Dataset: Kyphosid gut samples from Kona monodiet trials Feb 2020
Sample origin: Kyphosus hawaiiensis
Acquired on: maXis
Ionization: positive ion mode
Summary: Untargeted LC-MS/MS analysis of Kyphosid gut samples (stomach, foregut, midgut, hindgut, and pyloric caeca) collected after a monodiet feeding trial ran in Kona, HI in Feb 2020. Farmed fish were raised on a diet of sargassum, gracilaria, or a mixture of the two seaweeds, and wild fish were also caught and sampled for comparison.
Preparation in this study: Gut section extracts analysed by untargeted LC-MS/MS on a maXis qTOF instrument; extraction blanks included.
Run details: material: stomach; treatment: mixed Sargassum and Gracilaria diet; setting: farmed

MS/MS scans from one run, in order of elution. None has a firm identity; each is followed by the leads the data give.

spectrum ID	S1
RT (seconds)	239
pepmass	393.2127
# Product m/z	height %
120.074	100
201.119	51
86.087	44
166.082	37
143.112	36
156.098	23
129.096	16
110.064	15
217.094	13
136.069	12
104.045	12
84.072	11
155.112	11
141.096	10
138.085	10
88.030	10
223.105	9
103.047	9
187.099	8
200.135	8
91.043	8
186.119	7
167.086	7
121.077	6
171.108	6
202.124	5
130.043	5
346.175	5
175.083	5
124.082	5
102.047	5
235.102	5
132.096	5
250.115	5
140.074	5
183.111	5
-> Tentative composition C19H29N4O5+. This scan alone may not settle the call. Some main peaks are unassigned, so the spectrum may be mixed.

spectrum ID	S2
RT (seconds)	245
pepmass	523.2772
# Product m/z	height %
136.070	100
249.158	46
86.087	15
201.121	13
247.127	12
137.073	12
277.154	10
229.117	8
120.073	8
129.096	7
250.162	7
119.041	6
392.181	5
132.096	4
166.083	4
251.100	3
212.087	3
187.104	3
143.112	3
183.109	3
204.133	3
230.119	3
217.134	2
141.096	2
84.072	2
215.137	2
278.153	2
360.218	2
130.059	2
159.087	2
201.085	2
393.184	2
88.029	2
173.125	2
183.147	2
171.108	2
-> Tentative composition C25H39N4O8+. This scan alone may not settle the call. Some main peaks are unassigned, so the spectrum may be mixed.

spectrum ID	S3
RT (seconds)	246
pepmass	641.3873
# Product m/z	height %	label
415.219	100	C18H31N4O7+
284.123	42
155.076	24
416.221	21
243.132	18	C9H17N5O3+•
86.088	11
285.126	8
187.067	8
318.163	8	C8H24N5O8+
397.207	8	C18H29N4O6+
199.177	7
136.070	7
302.133	5
127.080	4
156.078	4
256.125	4
244.130	4
261.144	4
313.184	4
132.095	3
242.147	3
227.174	3
215.136	3
528.300	3
166.081	3
300.154	3
129.097	3
185.124	3
369.212	3
228.133	3
417.222	2
201.123	2
299.166	2
183.145	2
383.190	2
187.144	2
-> Likely formula C30H52N6O9 ([M+H]+, ion C30H53N6O9+).

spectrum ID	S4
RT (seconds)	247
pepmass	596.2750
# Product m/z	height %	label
217.134	100	C13H17N2O+
360.158	52	C15H26N3O5S+
172.111	32
166.081	30
245.129	27	C14H17N2O2+
159.072	24
104.044	23
187.067	19
229.116	17	C8H15N5O3+•
218.137	14
120.073	11
237.121	10
361.161	10
431.195	9
300.154	8
86.087	6
352.150	6	C16H22N3O6+
403.201	4
173.115	4
219.131	3
201.120	3
167.084	3
362.153	3
246.133	3
596.277	3	precursor
334.139	3
230.119	3
141.060	3
288.132	2
288.173	2
160.075	2
169.130	2
312.154	2
174.108	2
105.047	2
465.233	2
-> Tentative composition C27H42N5O8S+.

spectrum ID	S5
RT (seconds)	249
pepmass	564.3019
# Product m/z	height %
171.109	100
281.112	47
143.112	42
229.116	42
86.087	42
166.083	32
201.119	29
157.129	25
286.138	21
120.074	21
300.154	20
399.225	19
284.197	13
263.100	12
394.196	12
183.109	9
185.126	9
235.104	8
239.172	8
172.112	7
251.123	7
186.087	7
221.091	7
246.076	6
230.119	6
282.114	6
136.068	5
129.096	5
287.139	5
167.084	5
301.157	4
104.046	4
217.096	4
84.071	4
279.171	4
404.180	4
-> Tentative composition C27H42N5O8+.

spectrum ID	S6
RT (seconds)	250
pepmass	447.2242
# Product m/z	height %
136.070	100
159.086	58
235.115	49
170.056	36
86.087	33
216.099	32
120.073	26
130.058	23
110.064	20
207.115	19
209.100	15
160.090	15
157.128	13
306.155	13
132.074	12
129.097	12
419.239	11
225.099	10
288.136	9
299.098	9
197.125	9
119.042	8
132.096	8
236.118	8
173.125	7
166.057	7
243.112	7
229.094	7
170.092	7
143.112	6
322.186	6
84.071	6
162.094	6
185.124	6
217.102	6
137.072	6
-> No confident formula. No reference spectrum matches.

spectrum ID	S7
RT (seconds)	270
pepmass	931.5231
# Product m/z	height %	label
373.187	100
159.087	83
782.420	44
931.522	32	precursor
315.166	30
272.174	25
486.273	23
783.424	21
687.348	19
487.272	18
669.340	18
800.420	17	C39H58N7O11+
745.421	17
160.089	16
559.342	16
543.292	15
297.155	13
446.259	13
560.346	13
187.104	12
300.170	11
410.247	11
600.323	10
688.355	10
458.284	10
746.430	10
428.252	10
269.159	9
374.195	9
765.402	9	C36H57N6O12+
229.152	9
659.344	9
501.252	9
574.257	8	C21H36N9O10+
670.340	8	C29H48N7O11+
243.132	7
-> Likely formula C44H70N10O12 ([M+H]+, ion C44H71N10O12+). Likely class: Polypeptides.

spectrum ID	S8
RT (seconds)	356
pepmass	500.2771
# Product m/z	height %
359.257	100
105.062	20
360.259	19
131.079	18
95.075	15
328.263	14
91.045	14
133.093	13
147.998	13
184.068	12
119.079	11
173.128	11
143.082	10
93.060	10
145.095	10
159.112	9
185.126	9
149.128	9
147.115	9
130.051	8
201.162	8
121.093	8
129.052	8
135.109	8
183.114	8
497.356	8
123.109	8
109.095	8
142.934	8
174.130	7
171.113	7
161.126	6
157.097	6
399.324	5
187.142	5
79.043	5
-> Ion formula C25H43NO7P+; adduct and structure open.

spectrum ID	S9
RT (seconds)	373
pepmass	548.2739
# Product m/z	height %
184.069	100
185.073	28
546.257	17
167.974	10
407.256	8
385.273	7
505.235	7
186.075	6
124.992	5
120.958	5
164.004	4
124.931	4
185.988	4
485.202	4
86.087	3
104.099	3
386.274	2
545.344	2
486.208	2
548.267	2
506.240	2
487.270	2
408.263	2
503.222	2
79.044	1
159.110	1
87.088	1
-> Tentative composition C27H44NNaO7P+. This ion alone may not settle the call.

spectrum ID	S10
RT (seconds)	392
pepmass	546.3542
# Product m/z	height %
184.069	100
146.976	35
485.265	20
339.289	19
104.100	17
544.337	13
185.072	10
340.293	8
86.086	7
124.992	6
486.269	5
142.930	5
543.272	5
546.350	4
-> Tentative composition C28H53NO7P+.

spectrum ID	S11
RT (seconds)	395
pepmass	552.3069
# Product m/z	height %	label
389.306	100	C25H41O3+
509.265	77	C25H43NaO7P+ (loss of C2H5N)
164.004	72
120.959	54
411.286	32	C25H40NaO3+
390.306	29
510.271	21
552.306	15	precursor
194.999	13
119.078	9
105.061	9
412.290	9
287.240	7
121.095	6
511.271	6
93.060	6
117.061	6
131.077	5
508.245	5	C24H40NNaO7P+ (loss of C3H8)
245.223	5
175.145	5
391.315	5
135.110	5
185.131	5
147.111	5
184.070	4
161.130	4
176.991	4
109.093	4
507.253	4
95.076	4
269.225	4
379.283	4
387.291	4
133.097	4
219.206	4
-> Tentatively the lipid LPE 22:4 (C27H48NO7P, [M+Na]+).

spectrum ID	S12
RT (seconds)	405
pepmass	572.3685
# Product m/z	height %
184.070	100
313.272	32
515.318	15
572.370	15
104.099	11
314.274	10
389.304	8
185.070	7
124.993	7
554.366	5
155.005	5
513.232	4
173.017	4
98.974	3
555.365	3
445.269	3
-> Ion formula C30H55NO7P+; adduct and structure open.

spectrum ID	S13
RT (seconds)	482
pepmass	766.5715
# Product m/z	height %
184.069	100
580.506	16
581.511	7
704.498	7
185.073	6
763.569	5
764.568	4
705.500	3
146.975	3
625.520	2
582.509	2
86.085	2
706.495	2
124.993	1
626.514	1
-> Tentative composition C44H81NO7P+.

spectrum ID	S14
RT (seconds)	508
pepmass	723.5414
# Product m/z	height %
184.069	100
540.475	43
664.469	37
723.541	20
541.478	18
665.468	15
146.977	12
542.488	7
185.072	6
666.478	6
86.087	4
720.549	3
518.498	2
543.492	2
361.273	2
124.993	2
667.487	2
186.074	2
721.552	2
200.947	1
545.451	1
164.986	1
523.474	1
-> Ion formula C39H77N2NaO6P+; adduct and structure open.

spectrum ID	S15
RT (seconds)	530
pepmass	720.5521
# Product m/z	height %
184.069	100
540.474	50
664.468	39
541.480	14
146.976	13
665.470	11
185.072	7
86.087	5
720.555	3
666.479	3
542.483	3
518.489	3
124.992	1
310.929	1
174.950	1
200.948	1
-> Ion formula C39H79NO8P+; adduct and structure open.

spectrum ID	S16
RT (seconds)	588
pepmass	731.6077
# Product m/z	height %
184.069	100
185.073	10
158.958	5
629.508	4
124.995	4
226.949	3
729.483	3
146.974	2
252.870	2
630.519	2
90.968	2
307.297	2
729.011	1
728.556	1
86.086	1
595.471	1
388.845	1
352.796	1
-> Ion formula C41H84N2O6P+; adduct and structure open.
